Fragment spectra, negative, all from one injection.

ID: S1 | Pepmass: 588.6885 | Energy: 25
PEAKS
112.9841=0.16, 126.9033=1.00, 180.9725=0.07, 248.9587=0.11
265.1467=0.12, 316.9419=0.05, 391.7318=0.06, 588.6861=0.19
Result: Reads as inorganic or metal-containing ion. Confidence 0.80. RT 1046 s.

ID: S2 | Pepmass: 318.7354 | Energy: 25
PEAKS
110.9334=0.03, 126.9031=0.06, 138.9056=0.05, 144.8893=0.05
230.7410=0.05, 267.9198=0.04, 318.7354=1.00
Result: Reads as inorganic or metal-containing ion. Confidence 0.65. RT 1047 s.

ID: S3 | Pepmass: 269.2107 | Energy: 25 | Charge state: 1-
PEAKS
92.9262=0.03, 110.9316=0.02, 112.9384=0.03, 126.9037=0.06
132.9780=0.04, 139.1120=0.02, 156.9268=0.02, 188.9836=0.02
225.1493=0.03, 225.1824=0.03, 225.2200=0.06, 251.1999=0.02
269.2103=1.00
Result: Precursor loses H2O to 251.1999, CO2 to 225.2200. Best ion formula, uncertain: C16H29O3-. A better scan would help confirm this. RT 1049 s.

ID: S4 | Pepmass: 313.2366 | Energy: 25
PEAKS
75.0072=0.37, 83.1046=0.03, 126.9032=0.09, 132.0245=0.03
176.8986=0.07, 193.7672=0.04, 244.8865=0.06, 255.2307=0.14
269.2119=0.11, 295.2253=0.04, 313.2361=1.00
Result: Precursor loses H2O to 295.2253. Fragments: 295.2253 C18H31O3-, 255.2307 C16H31O2-, 75.0072 C2H3O3-. Best ion formula, uncertain: C18H33O4-. Confidence 0.53. RT 1048 s.
Possible structures for C18H34O4 [M-H]- (probability): 2-hexadecanoyloxyacetic acid, CCCCCCCCCCCCCCCC(=O)OCC(=O)O 0.11; other 0.89

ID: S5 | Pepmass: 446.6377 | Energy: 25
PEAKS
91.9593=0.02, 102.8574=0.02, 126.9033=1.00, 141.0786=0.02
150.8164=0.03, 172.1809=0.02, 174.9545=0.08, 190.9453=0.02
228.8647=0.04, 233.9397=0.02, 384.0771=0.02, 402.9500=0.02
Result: Reads as inorganic or metal-containing ion. A better scan would help confirm this. Confidence 0.78. RT 1051 s.

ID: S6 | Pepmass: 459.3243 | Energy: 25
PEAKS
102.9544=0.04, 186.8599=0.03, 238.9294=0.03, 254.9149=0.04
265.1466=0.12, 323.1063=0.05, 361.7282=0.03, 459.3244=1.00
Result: Best ion formula, uncertain: C32H43O2-. Another ion of the same compound would help confirm this. RT 1047 s.

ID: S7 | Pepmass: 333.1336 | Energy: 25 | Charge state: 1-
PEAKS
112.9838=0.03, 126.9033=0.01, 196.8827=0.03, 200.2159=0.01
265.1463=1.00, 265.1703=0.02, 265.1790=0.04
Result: [M-H+HCOONa]- of C12H26O4S; probably Dodecyl sulfate, CCCCCCCCCCCCOS(=O)(=O)O or a near isomer. Another ion of the same compound would help confirm this. Confidence 0.75. RT 1049 s.

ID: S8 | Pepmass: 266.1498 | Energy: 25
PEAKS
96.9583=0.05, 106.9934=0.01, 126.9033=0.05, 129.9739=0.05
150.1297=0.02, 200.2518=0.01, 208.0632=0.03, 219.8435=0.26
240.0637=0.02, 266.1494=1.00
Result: Best ion formula, uncertain: C12H25O4S-. The selected precursor is its M+1 isotope peak. RT 1048 s.

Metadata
Source: Mus musculus
MS platform: Thermo Q Exactive Plus Orbitrap
Genotype: LBP overexpression knock-in (LBP KI/KI)
Method: negative mode, reversed phase C18
Material: liver
Time: 16 weeks
Treatment: normal diet
This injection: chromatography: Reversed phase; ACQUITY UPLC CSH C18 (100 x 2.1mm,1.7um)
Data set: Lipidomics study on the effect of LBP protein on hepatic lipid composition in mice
